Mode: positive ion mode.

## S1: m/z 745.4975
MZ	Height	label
165.138	3.0	C10H17N2+
231.149	3.8	C14H19N2O+
249.159	13.3	C14H21N2O2+
260.128	2.9	C15H18NO3+
267.168	3.7	C12H24N2NaO3+
277.154	16.5	C15H21N2O3+
295.161	5.3
379.225	11.3	C23H32NaO3+
491.344	7.3
551.365	6.4
573.345	3.2
663.497	18.9	C38H67N2O7+ (C2H3NaO2 lost)
685.475	63.1	C38H66N2NaO7+ (C2H4O2 lost)
745.502	100.0	precursor
Which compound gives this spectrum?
Ion C40H70N2NaO9+, likely [M+Na]+ of C40H70N2O9; structure open. RT 11.6 min.

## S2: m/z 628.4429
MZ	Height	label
182.082	35.2	C9H12NO3+
200.092	15.3	C9H14NO4+
214.108	17.0	C10H16NO4+
242.103	47.6	C11H16NO5+
266.139	53.2	C14H20NO4+
267.143	35.9
284.149	62.6	C14H22NO5+
308.149	38.2	C16H22NO5+
309.153	33.7
326.160	18.8	C16H24NO6+
344.171	24.3	C16H26NO7+
396.275	40.0	C22H38NO5+
456.297	61.6	C24H42NO7+ (C10H20O2 lost)
568.422	100.0	C32H58NO7+ (C2H4O2 lost)
What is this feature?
Ion C34H62NO9+, likely [M+H]+ of C34H61NO9; structure open. RT 11.5 min.

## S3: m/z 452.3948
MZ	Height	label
83.086	2.2
85.101	14.1	C6H13+
89.060	100.0
97.101	3.8
133.086	51.5
177.113	5.6
239.149	21.2	C10H23O6+
285.277	2.5
435.369	27.6	C24H51O6+ (NH3 lost)
447.345	3.4
Which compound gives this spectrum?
[M+NH4]+ of C24H50O6; a weak lead is CCCCCCCCCCCCCCOCCOCCOCCOCCOCCO or something close to it. Likely class: Organooxygen compounds. RT 11.4 min.
Ranked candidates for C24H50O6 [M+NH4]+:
CCCCCCCCCCCCCCOCCOCCOCCOCCOCCO 54%
other 46%

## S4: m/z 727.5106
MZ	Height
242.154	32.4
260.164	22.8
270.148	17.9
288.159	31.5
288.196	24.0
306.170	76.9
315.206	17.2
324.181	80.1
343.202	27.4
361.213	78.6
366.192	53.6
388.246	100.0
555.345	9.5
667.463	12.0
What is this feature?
Candidate ion formulas, none certain: C39H71N2O10+, score 0.58. Assuming C39H71N2O10+: main product ions: 366.192 C19H28NO6+, 361.213 C20H29N2O4+, 343.202 C20H27N2O3+, 324.181 C17H26NO5+, 306.170 C17H24NO4+, 288.196 C18H26NO2+, 288.159 C17H22NO3+, 270.148 C17H20NO2+, 260.164 C16H22NO2+, 242.154 C16H20NO+. RT 11.6 min.

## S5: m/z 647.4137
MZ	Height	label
93.070	1.2	C7H9+
107.086	2.4	C8H11+
161.097	1.3	C11H13O+
175.112	2.3	C12H15O+
189.128	1.0	C13H17O+
217.123	4.7	C14H17O2+
235.133	25.9	C14H19O3+
263.128	13.7	C15H19O4+
281.138	12.7	C15H21O5+
299.149	1.1	C15H23O6+
475.267	6.6	C25H40NaO7+ (C10H20O2 lost)
535.289	3.7	C27H44NaO9+ (C8H16 lost)
587.394	7.5
647.413	100.0	precursor
What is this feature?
Best ion formula, uncertain: C35H60NaO9+. RT 11.9 min.

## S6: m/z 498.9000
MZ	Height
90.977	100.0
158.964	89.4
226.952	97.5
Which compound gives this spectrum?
Probably not a sample metabolite as such: salt cluster ion, C7H3O10F6Na6+. RT 12.0 min.

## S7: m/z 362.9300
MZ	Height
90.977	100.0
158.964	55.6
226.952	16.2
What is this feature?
Probably not a sample metabolite as such: salt cluster ion, C2H9O10SNa6+. RT 11.8 min.

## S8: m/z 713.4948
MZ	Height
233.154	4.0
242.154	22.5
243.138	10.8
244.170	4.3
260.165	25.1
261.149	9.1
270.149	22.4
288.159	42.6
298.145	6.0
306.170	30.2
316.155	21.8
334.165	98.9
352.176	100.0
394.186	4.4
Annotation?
Candidate ion formulas, none certain: C38H69N2O10+, score 0.28. RT 11.2 min.

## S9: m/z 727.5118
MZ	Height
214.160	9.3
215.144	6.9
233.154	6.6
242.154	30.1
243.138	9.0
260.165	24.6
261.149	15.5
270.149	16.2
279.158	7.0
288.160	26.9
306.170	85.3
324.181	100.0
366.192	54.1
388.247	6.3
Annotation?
Candidate ion formulas, none certain: C39H71N2O10+, score 0.21. RT 11.6 min.

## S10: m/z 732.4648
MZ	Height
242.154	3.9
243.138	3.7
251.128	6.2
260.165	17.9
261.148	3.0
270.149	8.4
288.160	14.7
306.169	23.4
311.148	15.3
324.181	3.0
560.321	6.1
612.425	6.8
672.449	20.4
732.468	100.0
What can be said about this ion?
Candidate ion formulas, none certain: C39H67NNaO10+, score 0.39. RT 11.5 min.

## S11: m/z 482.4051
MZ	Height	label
85.101	14.3	C6H13+
89.060	100.0
133.086	66.6
163.112	13.4	C11H15O+
177.112	22.3
181.122	10.9	C11H17O2+
190.123	19.8	C12H16NO+
208.133	12.7	C12H18NO2+
236.128	38.5
254.139	48.7
264.124	10.9
282.133	12.4
283.175	28.5	C12H27O7+ (C13H29N lost)
465.377	18.4
Best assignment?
Ion C25H56NO7+, likely [M+NH4]+ of C25H52O7; structure open. Likely class: Organooxygen compounds. A better scan would help confirm this. RT 11.1 min.
Ranked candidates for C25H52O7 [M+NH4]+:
CCCCCCCCCCCCCOCCOCCOCCOCCOCCOCCO 22%
CCCCCCCCCCCC(C)OCCOCCOCCOCCOCCOCCO (in silico) 6%
other 72%

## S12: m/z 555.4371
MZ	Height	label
152.107	5.3	C9H14NO+
162.128	5.0	C11H16N+
163.112	6.4	C11H15O+
181.122	4.8	C11H17O2+
190.123	22.9	C12H16NO+
191.107	4.1	C12H15O2+
208.133	15.0	C12H18NO2+
209.117	8.0	C12H17O3+
218.118	4.5	C13H16NO2+
236.128	81.4	C13H18NO3+
254.139	100.0	C13H20NO4+
331.163	6.3
366.263	8.5
443.289	11.4
Which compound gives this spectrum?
Best ion formula, uncertain: C31H59N2O6+. RT 11.7 min.

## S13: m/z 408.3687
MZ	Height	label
83.086	3.0
85.101	15.6	C6H13+
89.060	100.0
97.101	3.9
107.070	7.7	C4H11O3+
133.086	43.0
151.097	7.2	C6H15O4+
177.112	9.5
195.123	38.8	C8H19O5+
285.278	3.4
391.343	40.6	C22H47O5+ (NH3 lost)
What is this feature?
[M+NH4]+ of C22H46O5; a weak lead is 2-[2-[2-(2-tetradecoxyethoxy)ethoxy]ethoxy]ethanol, CCCCCCCCCCCCCCOCCOCCOCCOCCO or something close to it. Likely class: Organooxygen compounds. RT 11.4 min.
Ranked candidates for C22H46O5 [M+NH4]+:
2-[2-[2-(2-tetradecoxyethoxy)ethoxy]ethoxy]ethanol, CCCCCCCCCCCCCCOCCOCCOCCOCCO 69%
other 31%

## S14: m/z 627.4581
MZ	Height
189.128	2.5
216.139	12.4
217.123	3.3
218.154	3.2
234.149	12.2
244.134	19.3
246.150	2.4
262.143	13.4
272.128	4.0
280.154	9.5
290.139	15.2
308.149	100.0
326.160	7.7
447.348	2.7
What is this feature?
Candidate ion formulas, none certain: C34H63N2O8+, score 0.63. Assuming C34H63N2O8+: fragments: 326.160 C16H24NO6+, 308.149 C16H22NO5+, 290.139 C16H20NO4+, 280.154 C15H22NO4+, 272.128 C16H18NO3+, 262.143 C15H20NO3+, 244.134 C15H18NO2+, 234.149 C14H20NO2+, 216.139 C14H18NO+. RT 11.2 min.

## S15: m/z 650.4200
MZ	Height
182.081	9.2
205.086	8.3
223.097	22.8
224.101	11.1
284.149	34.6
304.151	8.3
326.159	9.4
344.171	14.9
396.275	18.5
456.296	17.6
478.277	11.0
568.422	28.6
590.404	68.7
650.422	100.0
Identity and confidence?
No annotation. RT 11.6 min.

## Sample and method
Organism or sample type: Pseudo-nitzschia multiseries
Mass spectrometer: Q-Exactive
This injection: extract: unfiltered; material: culture dissolved organic matter
Title: Pseudonitzschia Metabolomes
Tags: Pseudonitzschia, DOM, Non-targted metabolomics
